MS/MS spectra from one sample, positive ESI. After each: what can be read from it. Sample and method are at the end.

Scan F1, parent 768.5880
146.9829 18
149.0577 10
184.0733 100
185.0663 13
195.0044 45 C5H8O6P+
278.1422 11
305.2873 12
340.1347 10
351.2034 11
563.5471 16
563.6320 11
573.4814 12
575.5083 14
577.5202 47 C37H69O4+
578.5330 33
606.5339 12
709.5100 21
729.4897 11
Which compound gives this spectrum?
Best ion formula, uncertain: C44H83NO7P+. Confidence 0.75. Eluted at 735 s.

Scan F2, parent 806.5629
86.0950 10
110.0207 11
144.1114 20
146.9804 28
184.0727 100
207.9954 14
440.9480 9
606.5439 9 C38H72NO4+
623.4998 12
625.5093 18
627.5359 11 C41H71O4+
742.5462 13 C42H79O8P+•
749.5059 13 C43H74O8P+ (C3H7N lost)
750.5112 12
751.5310 10 C46H74NO5P+•
757.5502 9
804.5947 12
806.5561 10
Annotation?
Best ion formula, uncertain: C46H81NO8P+. Confidence 0.65. Eluted at 789 s.

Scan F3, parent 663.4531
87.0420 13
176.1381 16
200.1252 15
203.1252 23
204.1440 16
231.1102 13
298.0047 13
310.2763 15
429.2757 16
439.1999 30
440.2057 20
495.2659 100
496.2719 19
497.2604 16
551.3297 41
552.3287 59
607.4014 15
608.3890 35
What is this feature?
Composition C42H64O4P+; not identified further. Some main peaks are unassigned, so the spectrum may be mixed. Eluted at 774 s.

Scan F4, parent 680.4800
207.0689 11
233.1672 10
305.7346 11
396.3344 11
439.2127 13
495.2635 89 C30H40O4P+
495.3467 10
496.2686 31
502.2903 10
551.3305 100 C34H48O4P+
552.3298 66
553.3393 17
607.3914 94 C38H56O4P+ (C4H11N lost)
608.3932 51
609.3994 15
663.4542 74 C42H64O4P+ (NH3 lost)
664.4541 21
677.4177 12
What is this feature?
Likely Tris(2,4-di-tert-butylphenyl)phosphate, CC(C)(C)c1ccc(OP(=O)(Oc2ccc(C(C)(C)C)cc2C(C)(C)C)Oc2ccc(C(C)(C)C)cc2C(C)(C)C)c(C(C)(C)C)c1 (C42H63O4P, [M+NH4]+). Confidence 0.79. Eluted at 773 s.
Ranked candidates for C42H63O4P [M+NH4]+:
0.79 Tris(2,4-di-tert-butylphenyl)phosphate, CC(C)(C)c1ccc(OP(=O)(Oc2ccc(C(C)(C)C)cc2C(C)(C)C)Oc2ccc(C(C)(C)C)cc2C(C)(C)C)c(C(C)(C)C)c1
0.21 not listed

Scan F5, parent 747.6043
49.0648 10
84.0801 7 C5H10N+
101.0698 7
146.9790 13
164.0031 7
177.1083 6
184.0731 100
190.0151 6
195.0033 11
219.1281 7
229.1449 7
232.9885 6
287.2539 9
339.2843 6
357.2902 8
577.5281 7
606.5654 10
707.5104 6
What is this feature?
Tentatively the lipid SM 36:0;O4 (C41H85N2O8P, [M+H-H2O]+). Confidence 0.58. Eluted at 772 s.

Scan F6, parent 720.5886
81.0689 8 C6H9+
101.1018 11
117.0914 24 C6H13O2+
118.0398 9
163.1414 9
176.0387 8
184.0740 100
195.0035 10
203.1250 14
239.2324 8
267.2325 8 C17H31O2+
278.1931 10
282.2862 9
367.9231 8
383.2046 9
504.9146 10
542.4839 10
591.3797 8
What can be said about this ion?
Likely the lipid PC O-32:0 (C40H82NO7P, [M+H]+). Confidence 0.75. Eluted at 687 s.

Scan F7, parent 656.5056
121.0689 8
133.0582 8
149.1271 7
159.9442 7
161.0592 7 C10H9O2+
179.0672 9
188.1035 9
197.0781 19
198.0800 7
207.0613 18
225.0742 100 C11H13O5+
243.0814 10
263.1165 9
264.1167 10
270.1274 8
283.2570 7
311.3199 7
383.3615 9
What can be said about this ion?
C37H70NO8+; most likely C37H66O8 as [M+NH4]+. No structure assigned. This scan alone may not settle the call. Confidence 0.73. Eluted at 680 s.

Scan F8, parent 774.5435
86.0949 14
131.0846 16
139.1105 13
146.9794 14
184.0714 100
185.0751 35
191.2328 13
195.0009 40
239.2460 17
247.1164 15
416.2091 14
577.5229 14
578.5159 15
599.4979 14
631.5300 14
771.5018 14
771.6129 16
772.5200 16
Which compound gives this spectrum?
Best ion formula, uncertain: C45H77NO7P+. Eluted at 751 s.

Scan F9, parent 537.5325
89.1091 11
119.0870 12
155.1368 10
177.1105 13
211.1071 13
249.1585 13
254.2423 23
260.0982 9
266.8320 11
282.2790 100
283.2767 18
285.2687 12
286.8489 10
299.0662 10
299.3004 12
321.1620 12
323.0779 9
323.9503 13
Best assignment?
Best ion formula, uncertain: C34H69N2O2+. Eluted at 706 s.

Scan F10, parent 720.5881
101.0737 9
109.0992 10
117.0869 10
146.9800 9
184.0721 100
185.0708 10
195.0005 19
215.1676 11 C15H21N+•
283.2505 10
292.2548 9
316.2054 12
424.3899 12
439.0561 11
487.2137 11
542.4830 20
560.5142 14 C33H71NO3P+
561.5187 10
717.7018 9
What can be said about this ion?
Tentatively the lipid PC O-32:0 (C40H83NO7P, [M]+). Confidence 0.65. Eluted at 758 s.

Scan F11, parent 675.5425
104.0509 9
124.9951 11
132.9394 9
140.0620 8
184.0733 100
185.0751 26
186.0729 7
218.9275 7
233.2003 9 C15H25N2+
259.0829 7 C10H16N2O4P+
264.2697 8 C18H34N+
313.3163 9
337.2287 8
550.7497 7
556.7231 9
630.2230 7
648.2251 8
660.4541 8
Identity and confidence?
Likely the lipid SM 32:1;O2 (C37H75N2O6P, [M+H]+). Confidence 0.75. Eluted at 798 s.

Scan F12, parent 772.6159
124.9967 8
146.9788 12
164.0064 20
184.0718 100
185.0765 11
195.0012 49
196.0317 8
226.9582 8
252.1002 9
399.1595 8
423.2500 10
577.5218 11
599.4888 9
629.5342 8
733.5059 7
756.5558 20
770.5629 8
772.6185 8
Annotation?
C44H87NO7P+; most likely C44H86NO7P as [M+H]+. No structure assigned. Eluted at 681 s.

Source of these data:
Sample origin: Homo sapiens
Mass spectrometer: maXis
This injection: material: sputum; clinical group: non-cystic fibrosis; method: maXis; time: day -66
Data set: Rapid Response non-CF1
Accession: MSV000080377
